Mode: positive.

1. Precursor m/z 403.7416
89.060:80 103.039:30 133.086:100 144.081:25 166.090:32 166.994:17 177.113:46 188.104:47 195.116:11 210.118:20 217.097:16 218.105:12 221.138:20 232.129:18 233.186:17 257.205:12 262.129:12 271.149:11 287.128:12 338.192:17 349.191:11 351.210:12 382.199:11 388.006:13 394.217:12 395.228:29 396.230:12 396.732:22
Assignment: Small ions: 144.081 C10H10N+, 133.086 C6H13O3+, 103.039 C4H7O3+, 89.060 C4H9O2+. Often a marker: 133.086 (polyethylene glycol unit), 89.060 (polyethylene glycol unit); isomers are possible. No confident formula. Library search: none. Retention time: 193 s.

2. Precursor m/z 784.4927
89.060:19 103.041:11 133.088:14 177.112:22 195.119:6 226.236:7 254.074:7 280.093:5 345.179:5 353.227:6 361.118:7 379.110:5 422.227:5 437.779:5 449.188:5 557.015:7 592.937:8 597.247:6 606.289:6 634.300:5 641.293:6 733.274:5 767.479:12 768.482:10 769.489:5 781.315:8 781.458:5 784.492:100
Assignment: Ion formula probably C34H74NO18+. This scan alone may not settle the call. Retention time: 193 s.

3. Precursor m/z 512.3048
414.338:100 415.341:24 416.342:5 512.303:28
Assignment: Ion formula probably C21H47NNaO11+. Another ion of the same compound would help confirm this. Much of the strong signal is not assigned to this ion. Retention time: 194 s.

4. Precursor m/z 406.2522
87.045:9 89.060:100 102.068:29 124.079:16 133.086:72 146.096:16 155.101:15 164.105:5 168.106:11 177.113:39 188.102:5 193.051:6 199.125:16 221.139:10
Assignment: Small ions: 146.096 C10H12N+, 89.060 C4H9O2+, 87.045 C4H7O2+. Often a marker: 89.060 (polyethylene glycol unit); isomers are possible. No confident formula. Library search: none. Retention time: 194 s.

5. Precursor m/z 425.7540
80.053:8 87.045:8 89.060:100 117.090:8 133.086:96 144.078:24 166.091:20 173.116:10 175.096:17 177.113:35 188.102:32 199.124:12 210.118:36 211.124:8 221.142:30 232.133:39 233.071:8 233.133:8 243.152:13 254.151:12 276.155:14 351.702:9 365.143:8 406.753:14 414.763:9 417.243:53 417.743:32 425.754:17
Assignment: Small ions: 133.086 C6H13O3+, 89.060 C4H9O2+, 87.045 C4H7O2+. Often a marker: 133.086 (polyethylene glycol unit), 89.060 (polyethylene glycol unit); isomers are possible. No confident formula. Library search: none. Retention time: 195 s.

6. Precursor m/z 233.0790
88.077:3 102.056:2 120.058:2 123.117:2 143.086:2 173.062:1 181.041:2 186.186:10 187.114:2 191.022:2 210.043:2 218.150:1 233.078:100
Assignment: Ion formula probably C11H14NaO4+. This scan alone may not settle the call. Retention time: 196 s.

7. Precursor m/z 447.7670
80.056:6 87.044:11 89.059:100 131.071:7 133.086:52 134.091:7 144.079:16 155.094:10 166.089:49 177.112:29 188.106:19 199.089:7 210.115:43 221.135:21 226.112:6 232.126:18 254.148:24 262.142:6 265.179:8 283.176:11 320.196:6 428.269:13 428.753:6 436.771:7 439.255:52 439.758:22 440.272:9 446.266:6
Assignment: Small ions: 133.086 C6H13O3+, 89.059 C4H9O2+, 87.044 C4H7O2+. Often a marker: 133.086 (polyethylene glycol unit), 89.059 (polyethylene glycol unit); isomers are possible. No confident formula. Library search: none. Retention time: 197 s.

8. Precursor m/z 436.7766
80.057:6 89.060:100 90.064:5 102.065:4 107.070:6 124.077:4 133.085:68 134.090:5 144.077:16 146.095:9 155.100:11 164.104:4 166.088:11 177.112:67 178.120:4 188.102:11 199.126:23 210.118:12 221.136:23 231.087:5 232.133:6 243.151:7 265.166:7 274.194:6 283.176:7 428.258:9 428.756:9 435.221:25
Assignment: Small ions: 107.070 C4H11O3+, 89.060 C4H9O2+. Often a marker: 89.060 (polyethylene glycol unit); isomers are possible. No confident formula. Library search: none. Retention time: 198 s.

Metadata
Source: Homo sapiens
Mass spectrometer: maXis impact HD
Material: stool (fecal swab)
Method: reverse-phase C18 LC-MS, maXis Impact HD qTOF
Extract: 90% ethanol-water
Data set: American Gut Phase 1 - Metabolomics
Tags: human, stool, fecal, metabolome
